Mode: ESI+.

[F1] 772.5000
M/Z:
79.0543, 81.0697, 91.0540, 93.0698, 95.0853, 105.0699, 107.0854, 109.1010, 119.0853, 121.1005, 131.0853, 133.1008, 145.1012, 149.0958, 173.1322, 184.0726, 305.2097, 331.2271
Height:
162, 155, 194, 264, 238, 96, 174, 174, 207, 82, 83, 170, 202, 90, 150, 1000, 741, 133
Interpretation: Small ions: 173.1322 C13H17+, 149.0958 C10H13O+, 131.0853 C10H11+, 119.0853 C9H11+, 109.1010 C8H13+, 107.0854 C8H11+, 105.0699 C8H9+, 95.0853 C7H11+, 93.0698 C7H9+, 91.0540 C7H7+, 81.0697 C6H9+, 79.0543 C6H7+. Commonly read as 91.0540 (benzyl or tropylium), though other structures fit. RT = 11.3 min

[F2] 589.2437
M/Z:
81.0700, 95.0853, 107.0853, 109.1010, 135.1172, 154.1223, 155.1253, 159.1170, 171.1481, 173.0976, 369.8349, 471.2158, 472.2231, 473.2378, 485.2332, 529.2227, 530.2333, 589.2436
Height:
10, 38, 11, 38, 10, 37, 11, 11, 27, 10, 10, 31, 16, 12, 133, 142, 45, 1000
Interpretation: Precursor loses C2H4O2 to 529.2227. Small ions: 154.1223 C9H16NO+, 109.1010 C8H13+, 107.0853 C8H11+, 95.0853 C7H11+, 81.0700 C6H9+. RT = 11.3 min

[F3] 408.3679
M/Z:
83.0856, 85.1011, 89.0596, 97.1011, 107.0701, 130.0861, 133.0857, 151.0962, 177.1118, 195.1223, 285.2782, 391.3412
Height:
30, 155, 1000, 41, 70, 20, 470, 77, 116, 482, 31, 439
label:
-, C6H13+, -, C7H13+, C4H11O3+, -, -, C6H15O4+, -, C8H19O5+, -, C22H47O5+ loss of NH3
Interpretation: [M+NH4]+ of C22H46O5; a weak lead is 2-[2-[2-(2-tetradecoxyethoxy)ethoxy]ethoxy]ethanol, CCCCCCCCCCCCCCOCCOCCOCCOCCO or something close to it. Estimated probability 0.69. RT = 11.3 min.
Chance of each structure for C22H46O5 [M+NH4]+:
2-[2-[2-(2-tetradecoxyethoxy)ethoxy]ethoxy]ethanol, CCCCCCCCCCCCCCOCCOCCOCCOCCO, p=69%
none of these, p=31%

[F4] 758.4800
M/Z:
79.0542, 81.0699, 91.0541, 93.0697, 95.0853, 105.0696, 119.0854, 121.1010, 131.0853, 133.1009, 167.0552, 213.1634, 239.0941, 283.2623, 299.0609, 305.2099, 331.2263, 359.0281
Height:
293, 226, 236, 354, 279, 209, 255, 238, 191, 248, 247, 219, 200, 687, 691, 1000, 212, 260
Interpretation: Small ions: 131.0853 C10H11+, 119.0854 C9H11+, 105.0696 C8H9+, 95.0853 C7H11+, 93.0697 C7H9+, 91.0541 C7H7+, 81.0699 C6H9+, 79.0542 C6H7+. Commonly read as 91.0541 (benzyl or tropylium), though other structures fit. RT = 11.3 min

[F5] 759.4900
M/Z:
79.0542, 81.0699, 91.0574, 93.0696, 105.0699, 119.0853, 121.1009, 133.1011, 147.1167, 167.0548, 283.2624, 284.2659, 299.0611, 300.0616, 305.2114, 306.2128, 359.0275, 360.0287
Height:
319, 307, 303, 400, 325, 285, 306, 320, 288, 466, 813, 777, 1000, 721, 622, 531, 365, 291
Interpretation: Likely siloxane background ion. This scan alone may not settle the call. Estimated probability 0.93. RT = 11.3 min

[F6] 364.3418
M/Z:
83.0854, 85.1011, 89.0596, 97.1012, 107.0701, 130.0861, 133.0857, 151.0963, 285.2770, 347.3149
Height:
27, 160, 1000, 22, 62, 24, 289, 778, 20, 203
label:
-, C6H13+, -, -, C4H11O3+, -, -, C6H15O4+, -, C20H43O4+ loss of NH3
Interpretation: [M+NH4]+ of C20H42O4; a weak lead is 2-[2-(2-tetradecoxyethoxy)ethoxy]ethanol, CCCCCCCCCCCCCCOCCOCCOCCO or something close to it. Estimated probability 0.61. RT = 11.3 min.
Chance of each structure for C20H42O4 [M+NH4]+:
2-[2-(2-tetradecoxyethoxy)ethoxy]ethanol, CCCCCCCCCCCCCCOCCOCCOCCO, p=61%
none of these, p=39%

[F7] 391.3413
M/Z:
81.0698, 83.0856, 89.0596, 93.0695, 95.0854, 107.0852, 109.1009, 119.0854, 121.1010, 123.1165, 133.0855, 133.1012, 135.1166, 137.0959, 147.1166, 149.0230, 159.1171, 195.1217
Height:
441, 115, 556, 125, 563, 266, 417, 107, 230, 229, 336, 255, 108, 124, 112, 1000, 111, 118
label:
C6H9+, C6H11+, -, C7H9+, C7H11+, C8H11+, C8H13+, C9H11+, -, C9H15+, -, -, C10H15+, C9H13O+, C11H15+, -, -, C8H19O5+
Interpretation: C22H47O5+; most likely C22H46O5 as [M+H]+. No structure assigned. Estimated probability 0.94. RT = 11.3 min.
Chance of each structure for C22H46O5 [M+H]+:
2-[2-[2-(2-tetradecoxyethoxy)ethoxy]ethoxy]ethanol, CCCCCCCCCCCCCCOCCOCCOCCOCCO, p=27%
none of these, p=73%

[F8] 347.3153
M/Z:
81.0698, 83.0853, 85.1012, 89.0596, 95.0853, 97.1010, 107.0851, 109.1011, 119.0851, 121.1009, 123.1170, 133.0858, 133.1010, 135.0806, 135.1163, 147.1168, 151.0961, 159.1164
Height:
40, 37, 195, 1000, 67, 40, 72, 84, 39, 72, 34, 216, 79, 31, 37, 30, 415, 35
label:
C6H9+, -, C6H13+, -, C7H11+, C7H13+, C8H11+, C8H13+, -, -, -, -, -, -, -, -, C6H15O4+, -
Interpretation: [M+H]+ of C20H42O4; a weak lead is 2-[2-(2-tetradecoxyethoxy)ethoxy]ethanol, CCCCCCCCCCCCCCOCCOCCOCCO or something close to it. Likely class: Organooxygen compounds. Estimated probability 0.70. RT = 11.3 min.
Chance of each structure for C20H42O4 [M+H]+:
2-[2-(2-tetradecoxyethoxy)ethoxy]ethanol, CCCCCCCCCCCCCCOCCOCCOCCO, p=70%
none of these, p=30%

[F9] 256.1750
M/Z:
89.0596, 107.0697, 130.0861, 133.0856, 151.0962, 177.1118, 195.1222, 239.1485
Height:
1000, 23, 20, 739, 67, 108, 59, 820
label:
C4H9O2+, -, -, -, C6H15O4+, C8H17O4+ loss of C2H9NO2, C8H19O5+ loss of C2H7NO, C10H23O6+ loss of NH3
Interpretation: Likely pentaethylene glycol, OCCOCCOCCOCCOCCO or a close isomer (C10H22O6, [M+NH4]+). Estimated probability 0.75. RT = 11.4 min.
Chance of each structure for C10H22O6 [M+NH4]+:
pentaethylene glycol, OCCOCCOCCOCCOCCO, p=46%
none of these, p=54%

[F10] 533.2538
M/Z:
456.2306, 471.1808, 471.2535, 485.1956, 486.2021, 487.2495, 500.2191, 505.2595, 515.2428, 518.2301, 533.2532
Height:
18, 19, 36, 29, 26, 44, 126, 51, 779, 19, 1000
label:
-, -, C32H31N4+ loss of CH2O3, -, -, C32H31N4O+ loss of CH2O2, C32H28N4O2+•, C32H33N4O2+ loss of CO, C33H31N4O2+ loss of H2O, -, C33H33N4O3+ precursor
Interpretation: C33H33N4O3+; most likely C33H32N4O3 as [M+H]+. No structure assigned. Estimated probability 0.81. RT = 11.4 min

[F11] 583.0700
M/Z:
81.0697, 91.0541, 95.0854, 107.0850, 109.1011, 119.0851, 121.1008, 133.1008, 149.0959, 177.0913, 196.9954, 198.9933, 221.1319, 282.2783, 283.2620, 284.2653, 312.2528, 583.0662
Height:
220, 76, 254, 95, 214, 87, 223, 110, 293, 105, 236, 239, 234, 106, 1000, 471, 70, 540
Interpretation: Small ions: 149.0959 C10H13O+, 119.0851 C9H11+, 109.1011 C8H13+, 107.0850 C8H11+, 95.0854 C7H11+, 91.0541 C7H7+, 81.0697 C6H9+. RT = 11.4 min

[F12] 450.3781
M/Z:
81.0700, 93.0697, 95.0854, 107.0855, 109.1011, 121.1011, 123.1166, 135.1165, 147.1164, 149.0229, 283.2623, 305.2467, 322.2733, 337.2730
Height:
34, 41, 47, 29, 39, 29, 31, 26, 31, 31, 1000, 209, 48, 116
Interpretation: Ion formula C24H52NO6+; adduct and structure open. Much of the strong signal is not assigned to this ion. RT = 11.4 min

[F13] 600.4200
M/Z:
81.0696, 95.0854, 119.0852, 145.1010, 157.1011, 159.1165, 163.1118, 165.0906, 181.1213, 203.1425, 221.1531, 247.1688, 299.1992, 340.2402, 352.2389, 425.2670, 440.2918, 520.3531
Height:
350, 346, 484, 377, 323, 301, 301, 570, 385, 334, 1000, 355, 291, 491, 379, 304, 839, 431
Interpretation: Small ions: 163.1118 C11H15O+, 157.1011 C12H13+, 119.0852 C9H11+, 95.0854 C7H11+, 81.0696 C6H9+. Tentative formulas, best first: C33H63NO4PS+ (score 0.13, explains 95%). RT = 11.4 min

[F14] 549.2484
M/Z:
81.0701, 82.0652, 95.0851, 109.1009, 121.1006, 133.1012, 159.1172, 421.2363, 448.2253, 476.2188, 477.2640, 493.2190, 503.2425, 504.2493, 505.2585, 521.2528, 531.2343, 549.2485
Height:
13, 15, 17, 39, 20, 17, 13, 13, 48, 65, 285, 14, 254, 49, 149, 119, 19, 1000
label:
C6H9+, C5H8N+, C7H11+, C8H13+, -, -, -, -, C31H30NO2+, C30H28N4O2+•, C31H33N4O+ loss of C2O3, -, C32H31N4O2+ loss of CH2O2, C32H32N4O2+•, C32H33N4O2+ loss of CO2, C32H33N4O3+ loss of CO, -, C33H33N4O4+ precursor
Interpretation: Ion formula probably C33H33N4O4+. Estimated probability 0.58. RT = 11.5 min.
Chance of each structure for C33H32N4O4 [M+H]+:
C=Cc1c(C)c2cc3nc4c5c6[nH]c(cc7nc(cc1[nH]2)C(C)=C7CC)c(C)c6C(=O)OC5(O)C(=O)CCC4C3C, p=9%
C=CC1=C(C)c2cc3[nH]c(c4c5[nH]c(cc6nc(cc1n2)C(C)=C6CC)c(C)c5C(=O)OC4=O)C(CCC=O)C3C (in silico), p=5%
none of these, p=86%

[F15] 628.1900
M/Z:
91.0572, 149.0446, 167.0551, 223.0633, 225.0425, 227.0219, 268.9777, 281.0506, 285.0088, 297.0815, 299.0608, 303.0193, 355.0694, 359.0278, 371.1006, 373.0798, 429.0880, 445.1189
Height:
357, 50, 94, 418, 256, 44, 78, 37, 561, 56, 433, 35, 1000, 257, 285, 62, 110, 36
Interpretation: Likely siloxane background ion. Estimated probability 0.95. RT = 11.5 min
